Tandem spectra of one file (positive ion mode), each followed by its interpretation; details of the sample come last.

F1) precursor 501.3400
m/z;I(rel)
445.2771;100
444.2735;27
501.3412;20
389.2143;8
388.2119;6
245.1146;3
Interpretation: Losses from the precursor: C4H8 to 445.2771. Candidate ion formulas, none certain: C27H49O8+ (score 0.49, explains 80%). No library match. Retention time: 41.6 min.

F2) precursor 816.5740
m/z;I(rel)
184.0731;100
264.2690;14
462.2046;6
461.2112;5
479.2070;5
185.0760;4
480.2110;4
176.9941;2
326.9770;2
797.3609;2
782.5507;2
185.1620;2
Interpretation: Probably PC 36:3;O2, C44H82NO10P, as [M+H]+. Retention time: 41.9 min.
Peak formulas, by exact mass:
m/z 479.2070 C21H36O10P+
m/z 264.2690 C18H34N+
m/z 184.0731 C5H15NO4P+

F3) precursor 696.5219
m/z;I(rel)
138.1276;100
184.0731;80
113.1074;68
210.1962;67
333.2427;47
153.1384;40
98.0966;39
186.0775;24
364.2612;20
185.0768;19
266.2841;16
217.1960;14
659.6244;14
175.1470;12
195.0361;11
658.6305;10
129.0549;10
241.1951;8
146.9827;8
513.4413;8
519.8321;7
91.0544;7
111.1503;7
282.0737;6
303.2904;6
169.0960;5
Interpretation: By mass alone: 153.1384 C9H17N2+, 138.1276 C9H16N+, 113.1074 C6H13N2+, 98.0966 C6H12N+, 91.0544 C7H7+. No confident formula. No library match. Retention time: 42.3 min.

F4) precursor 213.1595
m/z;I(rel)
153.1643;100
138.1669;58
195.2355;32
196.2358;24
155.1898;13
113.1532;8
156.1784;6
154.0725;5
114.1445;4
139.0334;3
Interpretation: The ion is C11H21N2O2+. This scan alone may not settle the call. Much of the strong signal is not assigned to this ion. Retention time: 42.0 min.

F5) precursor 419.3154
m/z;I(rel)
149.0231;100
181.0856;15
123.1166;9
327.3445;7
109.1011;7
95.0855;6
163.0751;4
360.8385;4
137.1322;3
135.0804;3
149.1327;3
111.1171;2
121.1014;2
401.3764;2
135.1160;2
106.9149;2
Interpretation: Ion formula probably C26H43O4+. Class: Benzene and substituted derivatives. Retention time: 42.1 min.
Peak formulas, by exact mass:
m/z 181.0856 C10H13O3+
m/z 163.0751 C10H11O2+
m/z 149.0231 C8H5O3+
m/z 123.1166 C9H15+
m/z 109.1011 C8H13+
m/z 95.0855 C7H11+

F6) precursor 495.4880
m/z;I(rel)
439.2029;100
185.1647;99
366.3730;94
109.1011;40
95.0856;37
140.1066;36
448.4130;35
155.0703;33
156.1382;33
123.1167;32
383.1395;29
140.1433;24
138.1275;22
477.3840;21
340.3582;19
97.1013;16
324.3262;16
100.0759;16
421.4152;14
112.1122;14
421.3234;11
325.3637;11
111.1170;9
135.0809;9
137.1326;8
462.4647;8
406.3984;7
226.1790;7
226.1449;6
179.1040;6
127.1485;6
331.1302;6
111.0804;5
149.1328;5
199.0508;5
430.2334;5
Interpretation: By mass alone: 149.1328 C11H17+, 140.1433 C9H18N+, 138.1275 C9H16N+, 137.1326 C10H17+, 135.0809 C9H11O+, 127.1485 C9H19+, 123.1167 C9H15+, 112.1122 C7H14N+, 111.1170 C8H15+, 109.1011 C8H13+, 97.1013 C7H13+, 95.0856 C7H11+. No confident formula. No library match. Retention time: 41.4 min.

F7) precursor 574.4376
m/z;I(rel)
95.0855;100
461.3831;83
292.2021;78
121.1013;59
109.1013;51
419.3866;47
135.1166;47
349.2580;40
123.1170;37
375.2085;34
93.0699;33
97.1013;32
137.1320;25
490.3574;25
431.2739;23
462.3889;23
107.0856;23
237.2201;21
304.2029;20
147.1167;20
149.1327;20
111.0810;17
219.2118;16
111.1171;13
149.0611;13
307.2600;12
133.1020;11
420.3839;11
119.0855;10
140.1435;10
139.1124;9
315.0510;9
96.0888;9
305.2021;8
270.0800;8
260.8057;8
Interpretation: By mass alone: 149.1327 C11H17+, 147.1167 C11H15+, 140.1435 C9H18N+, 139.1124 C9H15O+, 137.1320 C10H17+, 135.1166 C10H15+, 133.1020 C10H13+, 123.1170 C9H15+, 121.1013 C9H13+, 119.0855 C9H11+, 111.1171 C8H15+, 111.0810 C7H11O+, 109.1013 C8H13+, 107.0856 C8H11+, 97.1013 C7H13+, 95.0855 C7H11+, 93.0699 C7H9+. No confident formula. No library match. Retention time: 42.2 min.

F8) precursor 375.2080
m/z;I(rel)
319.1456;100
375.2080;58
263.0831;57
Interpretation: Ion formula probably C22H32O3P+. Class: Benzene and substituted derivatives. Retention time: 42.2 min.
Structure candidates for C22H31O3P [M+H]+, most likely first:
bis(2-tert-butyl-4-methylphenyl) hydrogen phosphite, Cc1ccc(OP(O)Oc2ccc(C)cc2C(C)(C)C)c(C(C)(C)C)c1: 7%
bis(4-tert-butyl-2-methylphenyl) hydrogen phosphite, Cc1cc(C(C)(C)C)ccc1OP(O)Oc1ccc(C(C)(C)C)cc1C: 5%
none of these: 88%
Peak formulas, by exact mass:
m/z 375.2080 precursor
m/z 319.1456 C18H24O3P+ (loss of C4H8)
m/z 263.0831 C14H16O3P+

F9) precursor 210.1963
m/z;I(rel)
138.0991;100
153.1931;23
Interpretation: The ion is C12H24N3+. This scan alone may not settle the call. Much of the strong signal is not assigned to this ion. Retention time: 42.0 min.

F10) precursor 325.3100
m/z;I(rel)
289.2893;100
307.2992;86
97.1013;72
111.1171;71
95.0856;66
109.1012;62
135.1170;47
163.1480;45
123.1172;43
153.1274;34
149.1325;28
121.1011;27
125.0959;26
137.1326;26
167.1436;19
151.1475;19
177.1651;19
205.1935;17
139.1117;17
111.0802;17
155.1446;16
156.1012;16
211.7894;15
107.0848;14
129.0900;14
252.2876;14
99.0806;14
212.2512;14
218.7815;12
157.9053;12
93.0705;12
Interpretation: Ion C21H41O2+, likely [M+H]+ of C21H40O2; structure open. Class: Fatty Acyls. Retention time: 41.8 min.
Peak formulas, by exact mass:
m/z 307.2992 C21H39O+ (loss of H2O)
m/z 289.2893 C21H37+ (loss of 2 H2O)
m/z 167.1436 C11H19O+
m/z 163.1480 C12H19+
m/z 153.1274 C10H17O+
m/z 151.1475 C11H19+
m/z 149.1325 C11H17+
m/z 139.1117 C9H15O+
m/z 137.1326 C10H17+
m/z 135.1170 C10H15+
m/z 129.0900 C7H13O2+
m/z 125.0959 C8H13O+
m/z 123.1172 C9H15+
m/z 121.1011 C9H13+
m/z 111.1171 C8H15+
m/z 111.0802 C7H11O+
m/z 109.1012 C8H13+
m/z 107.0848 C8H11+
m/z 99.0806 C6H11O+
m/z 97.1013 C7H13+
m/z 95.0856 C7H11+
m/z 93.0705 C7H9+

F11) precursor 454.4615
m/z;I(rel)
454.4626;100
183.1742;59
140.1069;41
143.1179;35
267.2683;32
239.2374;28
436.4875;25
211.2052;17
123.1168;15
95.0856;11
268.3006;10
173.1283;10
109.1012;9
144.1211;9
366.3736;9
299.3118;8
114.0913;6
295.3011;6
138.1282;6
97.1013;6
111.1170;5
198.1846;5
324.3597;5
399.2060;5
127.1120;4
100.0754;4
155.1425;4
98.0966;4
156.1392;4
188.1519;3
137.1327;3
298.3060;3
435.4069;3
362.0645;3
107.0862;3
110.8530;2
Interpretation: Ion formula probably C29H60NO2+. Another ion of the same compound would help confirm this. Retention time: 41.5 min.
Peak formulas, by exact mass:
m/z 454.4626 precursor
m/z 366.3736 C24H48NO+ (loss of C5H12O)
m/z 295.3011 C20H39O+
m/z 268.3006 C18H38N+
m/z 267.2683 C18H35O+
m/z 239.2374 C16H31O+
m/z 211.2052 C14H27O+
m/z 198.1846 C12H24NO+
m/z 183.1742 C12H23O+
m/z 156.1392 C9H18NO+
m/z 155.1425 C10H19O+
m/z 137.1327 C10H17+
m/z 127.1120 C8H15O+
m/z 123.1168 C9H15+
m/z 111.1170 C8H15+
m/z 109.1012 C8H13+
m/z 107.0862 C8H11+
m/z 97.1013 C7H13+
m/z 95.0856 C7H11+

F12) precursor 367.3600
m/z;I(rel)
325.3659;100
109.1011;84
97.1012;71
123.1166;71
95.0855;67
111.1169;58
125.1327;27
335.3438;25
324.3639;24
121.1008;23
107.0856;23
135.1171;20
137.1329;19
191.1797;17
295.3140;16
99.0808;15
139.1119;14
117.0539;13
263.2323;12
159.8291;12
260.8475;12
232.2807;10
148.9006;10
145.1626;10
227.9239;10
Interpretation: By mass alone: 137.1329 C10H17+, 135.1171 C10H15+, 125.1327 C9H17+, 123.1166 C9H15+, 121.1008 C9H13+, 117.0539 C5H9O3+, 111.1169 C8H15+, 109.1011 C8H13+, 107.0856 C8H11+, 99.0808 C6H11O+, 97.1012 C7H13+, 95.0855 C7H11+. No confident formula. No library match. Retention time: 41.5 min.

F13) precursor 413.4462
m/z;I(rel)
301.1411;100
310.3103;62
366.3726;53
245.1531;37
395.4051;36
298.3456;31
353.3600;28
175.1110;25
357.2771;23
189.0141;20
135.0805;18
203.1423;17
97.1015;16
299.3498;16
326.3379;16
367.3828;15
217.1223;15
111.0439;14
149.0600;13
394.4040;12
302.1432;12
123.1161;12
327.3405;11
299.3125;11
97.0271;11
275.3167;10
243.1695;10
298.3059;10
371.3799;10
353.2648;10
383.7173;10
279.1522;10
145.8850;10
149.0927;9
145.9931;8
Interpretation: By mass alone: 123.1161 C9H15+, 97.1015 C7H13+. No confident formula. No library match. Retention time: 42.2 min.

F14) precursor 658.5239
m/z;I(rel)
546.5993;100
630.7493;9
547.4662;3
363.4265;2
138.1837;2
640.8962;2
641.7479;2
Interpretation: Reads as inorganic or metal-containing ion. This scan alone may not settle the call. Retention time: 41.8 min.

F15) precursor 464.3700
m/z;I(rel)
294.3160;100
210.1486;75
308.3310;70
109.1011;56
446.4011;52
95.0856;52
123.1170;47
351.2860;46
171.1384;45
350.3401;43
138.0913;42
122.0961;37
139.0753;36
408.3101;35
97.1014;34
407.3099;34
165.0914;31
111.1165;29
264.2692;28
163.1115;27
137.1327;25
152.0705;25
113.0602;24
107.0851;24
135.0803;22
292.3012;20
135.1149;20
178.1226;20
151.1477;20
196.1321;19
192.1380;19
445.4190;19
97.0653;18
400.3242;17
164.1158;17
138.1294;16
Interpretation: Losses from the precursor: C4H8 to 408.3101. By mass alone: 171.1384 C10H19O2+, 151.1477 C11H19+, 137.1327 C10H17+, 123.1170 C9H15+, 122.0961 C8H12N+, 113.0602 C6H9O2+, 111.1165 C8H15+, 109.1011 C8H13+, 107.0851 C8H11+, 97.1014 C7H13+, 97.0653 C6H9O+, 95.0856 C7H11+. Candidate ion formulas, none certain: C28H50NO4+ (score 0.26, explains 85%). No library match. Retention time: 41.7 min.

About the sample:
Organism: Homo sapiens
Instrument: LTQ Orbitrap Velos
Treatment: icMERS-CoV infection
Time: 36 h
Method: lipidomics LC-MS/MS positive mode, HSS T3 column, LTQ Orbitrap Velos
Material: primary human airway epithelial cells
Title: Primary human airway epithelial cells lipidome response to an icMERS coronavirus MHAE003
Repository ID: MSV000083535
